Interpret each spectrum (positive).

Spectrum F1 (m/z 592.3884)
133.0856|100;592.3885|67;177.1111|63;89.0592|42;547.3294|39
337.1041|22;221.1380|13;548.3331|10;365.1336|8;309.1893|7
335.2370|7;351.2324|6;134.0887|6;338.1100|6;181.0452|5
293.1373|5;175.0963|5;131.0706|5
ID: C26H58NO13+; most likely C26H54O13 as [M+NH4]+. No structure assigned. Likely class: Organooxygen compounds. RT = 3.3 min.
Fragment ions: 89.0592 C4H9O2+ | 131.0706 C6H11O3+ | 133.0856 C6H13O3+ | 175.0963 C8H15O4+ | 177.1111 C8H17O4+ | 221.1380 C10H21O5+ | 293.1373 C16H21O5+ | 309.1893 C14H29O7+ | 547.3294 C24H51O13+ | 592.3885 C26H58NO13+ precursor
Candidates for C26H54O13 [M+NH4]+, with the chance of each: CCOCCOCCOCCOCCOCCOCCOCCOCCOCCOCCOCCOCCO 0.30 | OCCOCCOCCOCCOCCOCCCCOCCOCCOCCOCCOCCOCCO 0.05 | not listed 0.65

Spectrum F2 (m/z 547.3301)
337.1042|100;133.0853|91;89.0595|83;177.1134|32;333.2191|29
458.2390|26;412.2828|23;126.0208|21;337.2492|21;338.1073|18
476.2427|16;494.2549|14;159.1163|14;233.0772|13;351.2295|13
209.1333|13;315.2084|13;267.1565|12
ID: Ion formula C24H51O13+; adduct and structure open. This scan alone may not settle the call. RT = 3.3 min.
Fragment ions: 89.0595 C4H9O2+ | 133.0853 C6H13O3+ | 159.1163 C12H15+ | 177.1134 C8H17O4+ | 209.1333 C16H17+ | 267.1565 C15H23O4+

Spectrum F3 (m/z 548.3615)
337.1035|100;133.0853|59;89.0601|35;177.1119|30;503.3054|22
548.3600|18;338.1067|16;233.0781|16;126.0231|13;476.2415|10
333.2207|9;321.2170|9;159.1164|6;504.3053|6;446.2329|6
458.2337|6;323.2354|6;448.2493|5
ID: C24H54NO12+; most likely C24H50O12 as [M+NH4]+. No structure assigned. Likely class: Organooxygen compounds. This scan alone may not settle the call. RT = 3.2 min.
Fragment ions: 89.0601 C4H9O2+ | 133.0853 C6H13O3+ | 159.1164 C12H15+ | 177.1119 C8H17O4+ | 233.0781 C13H13O4+ | 503.3054 C22H47O12+ | 504.3053 C21H46NO12+ | 548.3600 C24H54NO12+ precursor
Candidates for C24H50O12 [M+NH4]+, with the chance of each: CCOCCOCCOCCOCCOCCOCCOCCOCCOCCOCCOCCO (in silico) 0.11 | not listed 0.89

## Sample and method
Source: Homo sapiens
Mass spectrometer: maXis
Study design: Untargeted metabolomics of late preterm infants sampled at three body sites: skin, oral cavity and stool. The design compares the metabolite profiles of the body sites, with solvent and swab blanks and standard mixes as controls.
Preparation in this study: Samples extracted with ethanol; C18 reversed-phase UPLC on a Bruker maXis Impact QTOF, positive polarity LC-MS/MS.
Method: C18 RP-UPLC maXis Impact positive mode
Clinical group: healthy late preterm infant
Material: feces
MassIVE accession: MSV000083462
